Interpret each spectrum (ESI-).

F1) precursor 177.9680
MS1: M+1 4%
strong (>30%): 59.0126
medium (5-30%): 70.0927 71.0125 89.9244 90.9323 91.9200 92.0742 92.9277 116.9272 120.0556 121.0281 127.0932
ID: Likely inorganic or metal-containing ion. (p = 0.80). Eluted at 11.2 min. CE 24.

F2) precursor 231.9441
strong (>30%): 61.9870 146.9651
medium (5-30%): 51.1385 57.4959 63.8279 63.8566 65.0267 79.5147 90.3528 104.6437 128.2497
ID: Likely inorganic or metal-containing ion. A better scan would help confirm this. (p = 0.78). Eluted at 11.7 min. CE 24.

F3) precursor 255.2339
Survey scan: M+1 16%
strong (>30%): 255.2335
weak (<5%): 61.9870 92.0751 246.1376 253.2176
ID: Tentative composition C16H31O2-. Eluted at 11.8 min. CE 24.

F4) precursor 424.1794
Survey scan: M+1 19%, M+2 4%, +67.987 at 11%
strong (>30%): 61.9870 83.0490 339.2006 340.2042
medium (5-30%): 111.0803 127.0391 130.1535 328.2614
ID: Formula candidates: C23H27N3O3P- (87% of fragment height). Eluted at 11.8 min. CE 24.

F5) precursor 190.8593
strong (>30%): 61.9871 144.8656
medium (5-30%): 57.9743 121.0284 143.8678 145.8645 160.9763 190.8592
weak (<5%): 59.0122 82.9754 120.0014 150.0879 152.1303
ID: Likely inorganic or metal-containing ion. (p = 0.80). Eluted at 11.9 min. CE 24.

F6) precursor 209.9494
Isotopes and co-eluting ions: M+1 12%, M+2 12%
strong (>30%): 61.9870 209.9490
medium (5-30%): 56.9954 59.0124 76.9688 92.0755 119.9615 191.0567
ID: Likely inorganic or metal-containing ion. (p = 0.80). Eluted at 11.9 min. CE 24.

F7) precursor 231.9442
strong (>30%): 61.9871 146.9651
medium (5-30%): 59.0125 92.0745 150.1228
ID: Likely inorganic or metal-containing ion. (p = 0.80). Eluted at 11.9 min. CE 24.

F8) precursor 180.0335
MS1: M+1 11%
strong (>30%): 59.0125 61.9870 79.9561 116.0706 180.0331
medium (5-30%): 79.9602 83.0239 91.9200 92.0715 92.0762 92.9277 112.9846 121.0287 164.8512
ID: Tentative composition C5H10NO4S-. This spectrum alone may not be enough to confirm it. (p = 0.63). Eluted at 11.9 min. CE 24.
Fragment ions: 59.0125: C2H3O2- | 92.0715: C3H10NO2- (C2O2S lost) | 116.0706: C5H10NO2- (O2S lost) | 180.0331: C5H10NO4S- (precursor)

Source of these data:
Species: Homo sapiens
Instrument: Thermo Q Exactive Orbitrap
Run details: genotype: IFITM3 overexpression; material: cultured cells; strain: K562; chromatography: Reversed phase; ACQUITY UPLC HSS T3 (150 x 2.1mm,1.8um); group: K562 Oe-IFITM3
Data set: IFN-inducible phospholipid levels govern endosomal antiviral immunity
